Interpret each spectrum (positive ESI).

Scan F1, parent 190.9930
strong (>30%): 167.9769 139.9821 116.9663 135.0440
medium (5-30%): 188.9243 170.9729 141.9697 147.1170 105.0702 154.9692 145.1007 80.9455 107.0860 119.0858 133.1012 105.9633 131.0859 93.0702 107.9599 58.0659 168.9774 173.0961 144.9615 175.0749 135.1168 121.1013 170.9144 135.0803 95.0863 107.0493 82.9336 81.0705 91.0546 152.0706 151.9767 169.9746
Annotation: Reads as inorganic or metal-containing ion. Confidence 0.80. It comes off at 3.6 min.

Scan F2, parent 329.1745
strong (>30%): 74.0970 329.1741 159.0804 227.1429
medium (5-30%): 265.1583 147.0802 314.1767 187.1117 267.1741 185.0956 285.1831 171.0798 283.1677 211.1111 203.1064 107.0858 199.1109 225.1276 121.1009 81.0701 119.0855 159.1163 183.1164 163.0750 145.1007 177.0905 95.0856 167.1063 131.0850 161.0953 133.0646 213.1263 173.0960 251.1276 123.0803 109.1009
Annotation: Ion formula C20H25O4+; adduct and structure open. Confidence 1.00. It comes off at 3.6 min.
Peak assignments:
  81.0701 = C6H9+
  95.0856 = C7H11+
  107.0858 = C8H11+
  109.1009 = C8H13+
  119.0855 = C9H11+
  123.0803 = C8H11O+
  133.0646 = C9H9O+
  159.0804 = C11H11O+
  163.0750 = C10H11O2+
  167.1063 = C10H15O2+
  171.0798 = C12H11O+
  173.0960 = C12H13O+
  177.0905 = C11H13O2+
  183.1164 = C14H15+
  185.0956 = C13H13O+
  187.1117 = C13H15O+
  203.1064 = C13H15O2+
  211.1111 = C15H15O+
  225.1276 = C16H17O+
  227.1429 = C16H19O+
  251.1276 = C14H19O4+ (C6H6 lost)
  265.1583 = C19H21O+ (CH2O2 + H2O lost)
  267.1741 = C19H23O+ (CH2O3 lost)
  329.1741 = C20H25O4+ (precursor)

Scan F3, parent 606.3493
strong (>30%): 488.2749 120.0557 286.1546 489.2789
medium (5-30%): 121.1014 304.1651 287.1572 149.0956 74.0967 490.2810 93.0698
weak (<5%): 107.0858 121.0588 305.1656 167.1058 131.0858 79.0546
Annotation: Fragments with one fitting formula: 120.0557 C6H6N3+, 93.0698 C7H9+, 74.0967 C4H12N+. It comes off at 3.6 min.

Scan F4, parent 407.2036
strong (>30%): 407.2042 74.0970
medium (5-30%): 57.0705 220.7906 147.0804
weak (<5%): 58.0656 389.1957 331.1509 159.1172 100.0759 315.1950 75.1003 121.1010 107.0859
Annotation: Ion formula probably C20H32NaO7+. This scan alone may not settle the call. It comes off at 3.7 min.

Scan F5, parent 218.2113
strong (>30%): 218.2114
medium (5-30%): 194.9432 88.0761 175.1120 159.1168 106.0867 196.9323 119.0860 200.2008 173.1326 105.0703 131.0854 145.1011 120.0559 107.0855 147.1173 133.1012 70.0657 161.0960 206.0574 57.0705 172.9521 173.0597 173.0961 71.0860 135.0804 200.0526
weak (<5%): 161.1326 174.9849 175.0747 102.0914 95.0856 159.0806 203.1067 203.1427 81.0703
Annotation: Ion formula C12H28NO2+; adduct and structure open. It comes off at 3.7 min.

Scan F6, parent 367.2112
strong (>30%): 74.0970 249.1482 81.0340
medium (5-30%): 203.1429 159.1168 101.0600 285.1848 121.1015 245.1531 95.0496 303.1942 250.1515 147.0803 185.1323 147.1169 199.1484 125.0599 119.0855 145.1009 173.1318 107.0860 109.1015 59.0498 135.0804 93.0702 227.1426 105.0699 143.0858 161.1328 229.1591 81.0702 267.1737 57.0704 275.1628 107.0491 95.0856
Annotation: Likely formula C20H30O6 ([M+H]+, ion C20H31O6+). Confidence 0.85. It comes off at 3.7 min.
Peak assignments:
  57.0704 = C4H9+
  59.0498 = C3H7O+
  81.0340 = C5H5O+
  81.0702 = C6H9+
  93.0702 = C7H9+
  95.0496 = C6H7O+
  95.0856 = C7H11+
  101.0600 = C5H9O2+
  105.0699 = C8H9+
  107.0491 = C7H7O+
  107.0860 = C8H11+
  109.1015 = C8H13+
  119.0855 = C9H11+
  125.0599 = C7H9O2+
  135.0804 = C9H11O+
  143.0858 = C11H11+
  161.1328 = C12H17+
  173.1318 = C13H17+
  185.1323 = C14H17+
  199.1484 = C15H19+
  203.1429 = C14H19O+
  229.1591 = C16H21O+
  245.1531 = C16H21O2+
  249.1482 = C15H21O3+
  285.1848 = C19H25O2+ (CH6O4 lost)

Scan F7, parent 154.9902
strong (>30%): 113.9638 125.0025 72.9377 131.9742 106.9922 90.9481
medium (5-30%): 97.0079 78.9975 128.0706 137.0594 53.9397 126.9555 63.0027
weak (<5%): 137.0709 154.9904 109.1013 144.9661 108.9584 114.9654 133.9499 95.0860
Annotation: Likely iron adduct ion: FeC4H7N2O+. Confidence 0.90. It comes off at 3.7 min.

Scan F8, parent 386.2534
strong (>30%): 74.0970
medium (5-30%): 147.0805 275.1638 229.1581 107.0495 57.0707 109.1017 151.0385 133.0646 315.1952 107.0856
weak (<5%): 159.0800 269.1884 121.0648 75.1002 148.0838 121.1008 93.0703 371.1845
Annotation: Ion formula probably C20H36NO6+. Confidence 0.79. It comes off at 3.7 min.
Peak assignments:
  57.0707 = C4H9+
  107.0495 = C7H7O+
  107.0856 = C8H11+
  109.1017 = C8H13+
  121.0648 = C8H9O+
  133.0646 = C9H9O+
  151.0385 = C8H7O3+
  159.0800 = C11H11O+
  275.1638 = C17H23O3+
  315.1952 = C20H27O3+ (H9NO3 lost)

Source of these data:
Source given for the study: environmental samples
MS platform: Q Exactive HF
Preparation in this study: Soil extracts analysed by LC-MS/MS on a Q Exactive HF in positive mode.
Sample metadata: material: forest soil; setting: forest; method: positive mode LC-MS/MS, Q Exactive HF
Data set: Tuebingen Forest Soil Meta-Metabolome
Accession: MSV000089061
